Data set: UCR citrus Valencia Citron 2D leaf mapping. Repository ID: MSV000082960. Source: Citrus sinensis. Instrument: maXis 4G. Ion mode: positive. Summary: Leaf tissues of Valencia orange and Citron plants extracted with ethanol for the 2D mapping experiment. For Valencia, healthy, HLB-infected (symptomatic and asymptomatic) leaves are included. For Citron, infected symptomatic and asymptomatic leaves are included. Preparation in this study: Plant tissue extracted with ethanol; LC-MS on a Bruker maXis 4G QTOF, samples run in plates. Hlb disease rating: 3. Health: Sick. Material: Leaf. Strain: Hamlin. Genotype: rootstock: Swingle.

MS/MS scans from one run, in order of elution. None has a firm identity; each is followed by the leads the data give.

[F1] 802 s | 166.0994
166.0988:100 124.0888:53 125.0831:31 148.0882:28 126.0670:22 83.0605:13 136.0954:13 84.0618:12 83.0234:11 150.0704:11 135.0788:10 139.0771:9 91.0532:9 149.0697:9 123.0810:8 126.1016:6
Neutral losses: H2O to 148.0882, C2H2O to 124.0888. Small ions: 123.0810 C8H11O+, 83.0605 C4H7N2+. No formula scored well. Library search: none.

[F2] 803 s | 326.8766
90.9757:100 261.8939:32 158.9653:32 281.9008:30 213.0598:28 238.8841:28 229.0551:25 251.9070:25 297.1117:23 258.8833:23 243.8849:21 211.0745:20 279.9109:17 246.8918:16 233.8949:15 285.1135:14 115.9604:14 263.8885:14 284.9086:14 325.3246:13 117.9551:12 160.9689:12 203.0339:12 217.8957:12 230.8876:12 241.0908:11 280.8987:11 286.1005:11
Reads as inorganic or metal-containing ion. Estimated probability 0.65.

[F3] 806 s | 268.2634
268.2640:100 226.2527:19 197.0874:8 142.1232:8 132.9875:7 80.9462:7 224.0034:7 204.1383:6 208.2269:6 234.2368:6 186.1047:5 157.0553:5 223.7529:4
Tentative composition C17H34NO+.

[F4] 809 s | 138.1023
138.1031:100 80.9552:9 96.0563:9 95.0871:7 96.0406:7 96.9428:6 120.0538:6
Tentative composition C7H12N3+.

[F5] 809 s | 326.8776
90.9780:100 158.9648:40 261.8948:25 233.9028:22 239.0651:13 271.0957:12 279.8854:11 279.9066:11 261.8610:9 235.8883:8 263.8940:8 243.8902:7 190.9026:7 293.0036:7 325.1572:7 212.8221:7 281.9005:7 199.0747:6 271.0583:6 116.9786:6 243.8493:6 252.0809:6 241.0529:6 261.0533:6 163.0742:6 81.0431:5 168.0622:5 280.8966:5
Reads as inorganic or metal-containing ion. Estimated probability 0.65.

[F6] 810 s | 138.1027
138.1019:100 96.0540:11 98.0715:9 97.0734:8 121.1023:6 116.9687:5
Ion formula C7H12N3+; adduct and structure open.

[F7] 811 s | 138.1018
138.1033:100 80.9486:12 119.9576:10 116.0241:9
Tentative composition C7H12N3+. A better scan would help confirm this.

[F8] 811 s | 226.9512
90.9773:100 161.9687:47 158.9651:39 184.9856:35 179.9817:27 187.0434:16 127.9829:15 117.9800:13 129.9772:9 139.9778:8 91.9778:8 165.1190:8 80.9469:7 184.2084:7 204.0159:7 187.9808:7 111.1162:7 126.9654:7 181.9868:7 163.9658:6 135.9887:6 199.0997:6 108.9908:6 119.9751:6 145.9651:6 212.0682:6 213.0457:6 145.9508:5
Reads as inorganic or metal-containing ion. Estimated probability 0.80.

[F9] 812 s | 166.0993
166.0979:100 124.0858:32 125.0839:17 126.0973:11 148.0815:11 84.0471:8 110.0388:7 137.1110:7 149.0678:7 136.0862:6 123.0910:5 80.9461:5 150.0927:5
No formula scored well. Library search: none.

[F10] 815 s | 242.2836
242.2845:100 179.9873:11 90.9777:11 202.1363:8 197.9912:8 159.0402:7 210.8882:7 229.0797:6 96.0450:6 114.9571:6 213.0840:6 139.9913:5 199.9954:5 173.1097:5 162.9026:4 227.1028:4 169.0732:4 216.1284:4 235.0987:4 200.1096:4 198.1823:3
Tentative composition C16H36N+. A better scan would help confirm this.

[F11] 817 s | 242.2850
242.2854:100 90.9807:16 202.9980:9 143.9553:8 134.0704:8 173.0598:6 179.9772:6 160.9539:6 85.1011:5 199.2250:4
Tentative composition C16H36N+.

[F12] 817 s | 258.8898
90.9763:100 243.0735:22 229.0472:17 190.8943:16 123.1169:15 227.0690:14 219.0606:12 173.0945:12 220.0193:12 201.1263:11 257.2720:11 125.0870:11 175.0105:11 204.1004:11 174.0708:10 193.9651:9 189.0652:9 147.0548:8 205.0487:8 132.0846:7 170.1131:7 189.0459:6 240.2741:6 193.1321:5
Reads as inorganic or metal-containing ion. A better scan would help confirm this. Estimated probability 0.78.

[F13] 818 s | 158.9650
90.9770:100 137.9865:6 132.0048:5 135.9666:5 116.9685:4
Likely salt cluster ion: C2H2O4Na3+. A better scan would help confirm this. Estimated probability 0.95.

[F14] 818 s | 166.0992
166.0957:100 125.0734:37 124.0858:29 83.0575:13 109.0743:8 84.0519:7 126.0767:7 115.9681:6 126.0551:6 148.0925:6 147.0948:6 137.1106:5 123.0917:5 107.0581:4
Small ions: 123.0917 C7H11N2+. No formula scored well. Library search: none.

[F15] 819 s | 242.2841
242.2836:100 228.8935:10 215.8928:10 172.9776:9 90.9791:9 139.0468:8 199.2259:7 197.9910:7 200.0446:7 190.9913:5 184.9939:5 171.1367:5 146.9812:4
Tentative composition C16H36N+.

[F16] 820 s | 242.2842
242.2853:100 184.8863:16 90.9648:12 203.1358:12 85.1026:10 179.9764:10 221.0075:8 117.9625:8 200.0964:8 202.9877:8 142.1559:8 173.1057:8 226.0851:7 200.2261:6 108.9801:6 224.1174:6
Tentative composition C16H36N+.

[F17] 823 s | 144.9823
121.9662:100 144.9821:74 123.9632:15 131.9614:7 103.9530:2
Reads as inorganic or metal-containing ion. Estimated probability 0.80.

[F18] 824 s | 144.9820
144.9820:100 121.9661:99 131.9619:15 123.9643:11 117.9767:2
Reads as inorganic or metal-containing ion. Estimated probability 0.80.

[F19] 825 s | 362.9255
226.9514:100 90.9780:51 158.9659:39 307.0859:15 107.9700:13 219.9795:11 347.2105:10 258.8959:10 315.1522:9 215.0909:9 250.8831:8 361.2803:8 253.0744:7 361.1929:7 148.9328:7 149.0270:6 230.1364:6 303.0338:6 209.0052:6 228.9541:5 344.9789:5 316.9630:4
Reads as inorganic or metal-containing ion. Estimated probability 0.80.
